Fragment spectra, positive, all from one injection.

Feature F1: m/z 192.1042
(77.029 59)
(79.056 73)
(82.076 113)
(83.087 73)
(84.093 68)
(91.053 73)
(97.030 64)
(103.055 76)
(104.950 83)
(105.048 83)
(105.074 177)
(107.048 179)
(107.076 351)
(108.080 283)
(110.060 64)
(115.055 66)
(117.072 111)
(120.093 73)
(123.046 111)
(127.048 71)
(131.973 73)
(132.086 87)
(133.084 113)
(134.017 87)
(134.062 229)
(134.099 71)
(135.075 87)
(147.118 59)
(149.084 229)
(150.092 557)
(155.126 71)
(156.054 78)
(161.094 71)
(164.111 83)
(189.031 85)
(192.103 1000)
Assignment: Precursor loses CO to 164.111, C2H5NO2 to 117.072. Small ions: 115.055 C9H7+, 103.055 C8H7+, 97.030 C5H5O2+, 83.087 C6H11+. It comes off at 146 s.

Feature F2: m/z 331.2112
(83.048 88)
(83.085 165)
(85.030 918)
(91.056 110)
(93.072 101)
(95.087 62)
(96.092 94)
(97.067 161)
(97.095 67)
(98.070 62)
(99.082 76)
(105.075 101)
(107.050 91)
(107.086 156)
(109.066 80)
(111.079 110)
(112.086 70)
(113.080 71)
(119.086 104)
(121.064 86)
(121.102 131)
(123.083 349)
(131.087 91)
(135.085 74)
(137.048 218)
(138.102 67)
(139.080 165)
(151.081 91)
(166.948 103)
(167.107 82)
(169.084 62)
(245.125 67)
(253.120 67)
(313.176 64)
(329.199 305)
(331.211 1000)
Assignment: Small ions: 131.087 C10H11+, 121.102 C9H13+, 107.086 C8H11+, 95.087 C7H11+, 83.085 C6H11+. It comes off at 147 s.

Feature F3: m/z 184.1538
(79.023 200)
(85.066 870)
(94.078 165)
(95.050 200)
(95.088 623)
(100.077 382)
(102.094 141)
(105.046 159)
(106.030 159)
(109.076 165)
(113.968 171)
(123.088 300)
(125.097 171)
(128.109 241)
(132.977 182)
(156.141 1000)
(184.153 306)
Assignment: Unassigned. It comes off at 153 s.

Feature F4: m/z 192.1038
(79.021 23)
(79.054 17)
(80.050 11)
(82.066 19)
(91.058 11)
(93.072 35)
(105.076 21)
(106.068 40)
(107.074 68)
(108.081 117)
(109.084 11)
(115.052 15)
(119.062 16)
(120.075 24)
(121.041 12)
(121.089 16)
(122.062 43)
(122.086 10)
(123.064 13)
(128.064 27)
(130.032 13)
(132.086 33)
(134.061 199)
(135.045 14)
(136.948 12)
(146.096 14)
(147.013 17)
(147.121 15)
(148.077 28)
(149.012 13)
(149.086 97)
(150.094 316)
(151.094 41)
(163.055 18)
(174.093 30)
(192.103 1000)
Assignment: Composition C11H14NO2+; not identified further. This scan alone may not settle the call. It comes off at 142 s.

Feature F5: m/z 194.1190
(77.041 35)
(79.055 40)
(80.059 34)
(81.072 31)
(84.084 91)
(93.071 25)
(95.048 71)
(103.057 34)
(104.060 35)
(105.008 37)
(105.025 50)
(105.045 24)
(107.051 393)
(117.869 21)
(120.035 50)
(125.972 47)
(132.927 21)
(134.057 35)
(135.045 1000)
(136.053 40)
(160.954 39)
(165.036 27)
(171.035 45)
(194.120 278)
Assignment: Composition C11H16NO2+; not identified further. This scan alone may not settle the call. (p = 0.97). It comes off at 133 s.
Fragment ions: 194.120: precursor; 135.045: C8H7O2+; 107.051: C7H7O+

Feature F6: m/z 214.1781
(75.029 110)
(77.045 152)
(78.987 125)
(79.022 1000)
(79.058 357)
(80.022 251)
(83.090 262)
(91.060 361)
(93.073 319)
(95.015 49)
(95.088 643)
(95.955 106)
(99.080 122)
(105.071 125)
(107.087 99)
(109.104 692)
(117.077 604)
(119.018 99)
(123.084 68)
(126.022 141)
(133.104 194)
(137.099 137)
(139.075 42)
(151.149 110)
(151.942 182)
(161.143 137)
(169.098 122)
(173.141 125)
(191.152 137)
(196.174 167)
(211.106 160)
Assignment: Composition C12H24NO2+; not identified further. This scan alone may not settle the call. Much of the strong signal is not assigned to this ion. It comes off at 156 s.

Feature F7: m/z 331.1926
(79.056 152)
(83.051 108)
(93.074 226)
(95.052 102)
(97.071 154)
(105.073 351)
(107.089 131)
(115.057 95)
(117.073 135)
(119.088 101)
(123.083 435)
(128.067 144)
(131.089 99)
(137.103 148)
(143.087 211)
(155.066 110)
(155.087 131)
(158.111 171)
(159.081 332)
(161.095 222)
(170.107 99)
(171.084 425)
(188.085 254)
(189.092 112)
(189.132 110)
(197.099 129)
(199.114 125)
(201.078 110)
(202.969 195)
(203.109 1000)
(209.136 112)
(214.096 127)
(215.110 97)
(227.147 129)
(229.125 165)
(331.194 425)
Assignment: Composition C20H27O4+; not identified further. This scan alone may not settle the call. Much of the strong signal is not assigned to this ion. It comes off at 156 s.

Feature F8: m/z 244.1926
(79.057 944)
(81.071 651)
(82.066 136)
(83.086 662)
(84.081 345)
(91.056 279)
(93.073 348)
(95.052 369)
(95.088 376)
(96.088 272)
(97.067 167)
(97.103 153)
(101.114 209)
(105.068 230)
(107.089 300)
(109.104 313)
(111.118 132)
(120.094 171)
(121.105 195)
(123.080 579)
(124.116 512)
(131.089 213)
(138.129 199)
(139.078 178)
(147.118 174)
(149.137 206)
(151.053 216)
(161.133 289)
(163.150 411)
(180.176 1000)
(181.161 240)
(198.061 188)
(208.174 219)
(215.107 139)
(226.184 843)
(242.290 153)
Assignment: Tentative composition C13H26NO3+. Much of the strong signal is not assigned to this ion. It comes off at 154 s.

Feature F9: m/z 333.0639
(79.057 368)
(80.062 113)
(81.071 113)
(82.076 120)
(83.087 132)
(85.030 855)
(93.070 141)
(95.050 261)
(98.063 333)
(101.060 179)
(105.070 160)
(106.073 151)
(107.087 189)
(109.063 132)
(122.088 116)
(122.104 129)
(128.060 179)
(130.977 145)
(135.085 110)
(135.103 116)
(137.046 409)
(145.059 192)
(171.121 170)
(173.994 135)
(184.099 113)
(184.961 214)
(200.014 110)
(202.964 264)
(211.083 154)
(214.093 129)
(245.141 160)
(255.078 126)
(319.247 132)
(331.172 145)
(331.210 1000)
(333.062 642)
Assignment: Tentative composition C12H14N4NaO4S+. Another ion of the same compound would help confirm this. (p = 0.81). It comes off at 149 s.
Fragment ions: 333.062: precursor; 184.099: C9H14NO3+; 137.046: C5H5N4O+; 130.977: C2H4NaO3S+; 109.063: C5H10NaO+; 107.087: C8H11+; 105.070: C8H9+; 101.060: C5H9O2+; 95.050: C6H7O+; 93.070: C7H9+; 85.030: C4H5O2+; 81.071: C6H9+

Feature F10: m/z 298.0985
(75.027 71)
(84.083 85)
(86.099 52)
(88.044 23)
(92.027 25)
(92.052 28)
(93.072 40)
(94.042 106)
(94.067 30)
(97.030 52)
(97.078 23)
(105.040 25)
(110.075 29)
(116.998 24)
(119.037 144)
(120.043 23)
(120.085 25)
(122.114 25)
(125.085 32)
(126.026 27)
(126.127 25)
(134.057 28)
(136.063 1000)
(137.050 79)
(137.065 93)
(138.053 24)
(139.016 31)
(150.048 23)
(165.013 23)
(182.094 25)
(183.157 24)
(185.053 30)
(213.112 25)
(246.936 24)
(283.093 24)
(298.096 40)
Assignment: Tentatively 5'-methylthioadenosine, CSCC1OC(n2cnc3c(N)ncnc32)C(O)C1O (C11H15N5O3S, [M+H]+). (p = 0.58). It comes off at 135 s.
Possible structures for C11H15N5O3S [M+H]+ (probability): 5'-methylthioadenosine, CSCC1OC(n2cnc3c(N)ncnc32)C(O)C1O: 58%; CSC1C(O)C(CO)OC1n1cnc2c(N)ncnc21: 4%; CC1(n2cnc3c(N)ncnc32)OC(CO)C(O)C1S: 3%; other: 35%
Fragment ions: 298.096: precursor; 136.063: C5H6N5+; 97.030: C5H5O2+; 75.027: C3H7S+

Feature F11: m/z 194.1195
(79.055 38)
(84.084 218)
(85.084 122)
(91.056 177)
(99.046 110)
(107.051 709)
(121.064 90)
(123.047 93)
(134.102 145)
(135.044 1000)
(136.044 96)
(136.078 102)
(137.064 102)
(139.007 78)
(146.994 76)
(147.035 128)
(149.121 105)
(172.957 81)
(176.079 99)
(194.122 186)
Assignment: Tentative composition C11H16NO2+. (p = 0.82). It comes off at 136 s.
Fragment ions: 135.044: C8H7O2+; 121.064: C8H9O+; 107.051: C7H7O+; 99.046: C5H7O2+

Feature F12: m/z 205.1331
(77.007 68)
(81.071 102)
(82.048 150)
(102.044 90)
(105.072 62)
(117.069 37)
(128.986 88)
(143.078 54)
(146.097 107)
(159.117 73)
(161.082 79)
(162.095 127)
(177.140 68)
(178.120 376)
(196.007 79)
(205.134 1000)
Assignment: Tentative composition C12H17N2O+. This scan alone may not settle the call. It comes off at 150 s.

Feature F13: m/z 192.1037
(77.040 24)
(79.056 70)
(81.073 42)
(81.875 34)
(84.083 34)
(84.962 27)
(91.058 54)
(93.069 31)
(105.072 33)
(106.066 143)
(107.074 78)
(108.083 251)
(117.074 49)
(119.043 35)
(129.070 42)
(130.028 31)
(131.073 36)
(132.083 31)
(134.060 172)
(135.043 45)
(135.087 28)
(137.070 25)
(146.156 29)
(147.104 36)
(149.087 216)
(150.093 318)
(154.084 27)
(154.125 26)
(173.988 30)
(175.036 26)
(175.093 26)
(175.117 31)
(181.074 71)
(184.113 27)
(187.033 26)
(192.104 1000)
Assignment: Tentative composition C11H14NO2+. (p = 0.59). It comes off at 144 s.
Fragment ions: 192.104: precursor; 150.093: C9H12NO+; 134.060: C8H8NO+; 129.070: C10H9+; 106.066: C7H8N+; 105.072: C8H9+; 93.069: C7H9+; 79.056: C6H7+; 77.040: C6H5+

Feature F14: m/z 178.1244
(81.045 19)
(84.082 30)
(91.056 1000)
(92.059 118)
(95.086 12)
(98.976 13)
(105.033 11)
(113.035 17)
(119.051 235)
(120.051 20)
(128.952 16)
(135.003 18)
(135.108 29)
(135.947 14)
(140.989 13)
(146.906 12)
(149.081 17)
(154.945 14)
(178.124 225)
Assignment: Composition C11H16NO+; not identified further. This scan alone may not settle the call. (p = 0.91). It comes off at 134 s.
Possible structures for C11H16NO [M]+ (probability): (2-formylphenyl)methyl-trimethylazanium, C[N+](C)(C)Cc1ccccc1C=O: 31%; (4-formylphenyl)methyl-trimethylazanium, C[N+](C)(C)Cc1ccc(C=O)cc1: 20%; trimethyl-(2-oxo-1-phenylethyl)azanium, C[N+](C)(C)C(C=O)c1ccccc1: 4%; trimethyl(phenacyl)azanium, C[N+](C)(C)CC(=O)c1ccccc1: 4%; other: 41%
Fragment ions: 178.124: precursor; 91.056: C7H7+

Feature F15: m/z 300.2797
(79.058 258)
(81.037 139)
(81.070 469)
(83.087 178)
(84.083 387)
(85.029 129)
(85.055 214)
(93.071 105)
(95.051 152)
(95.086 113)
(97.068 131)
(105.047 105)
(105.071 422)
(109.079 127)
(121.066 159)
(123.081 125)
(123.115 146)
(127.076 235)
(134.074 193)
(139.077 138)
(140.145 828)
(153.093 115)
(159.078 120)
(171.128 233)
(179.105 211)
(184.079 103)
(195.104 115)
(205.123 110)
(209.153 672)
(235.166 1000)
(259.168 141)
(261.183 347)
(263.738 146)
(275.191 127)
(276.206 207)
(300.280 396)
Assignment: Small ions: 95.051 C6H7O+, 93.071 C7H9+, 85.029 C4H5O2+, 83.087 C6H11+. It comes off at 146 s.

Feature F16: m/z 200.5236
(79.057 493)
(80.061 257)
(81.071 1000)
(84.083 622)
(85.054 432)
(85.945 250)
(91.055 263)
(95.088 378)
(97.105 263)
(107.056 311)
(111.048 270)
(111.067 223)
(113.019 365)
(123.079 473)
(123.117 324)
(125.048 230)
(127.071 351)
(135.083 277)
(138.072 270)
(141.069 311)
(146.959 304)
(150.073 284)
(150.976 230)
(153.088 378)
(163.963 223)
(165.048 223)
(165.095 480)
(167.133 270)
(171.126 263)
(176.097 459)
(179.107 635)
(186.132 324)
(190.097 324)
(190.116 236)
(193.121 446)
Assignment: Unassigned. It comes off at 144 s.

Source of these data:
Species: Mus musculus
Mass spectrometer: maXis
Study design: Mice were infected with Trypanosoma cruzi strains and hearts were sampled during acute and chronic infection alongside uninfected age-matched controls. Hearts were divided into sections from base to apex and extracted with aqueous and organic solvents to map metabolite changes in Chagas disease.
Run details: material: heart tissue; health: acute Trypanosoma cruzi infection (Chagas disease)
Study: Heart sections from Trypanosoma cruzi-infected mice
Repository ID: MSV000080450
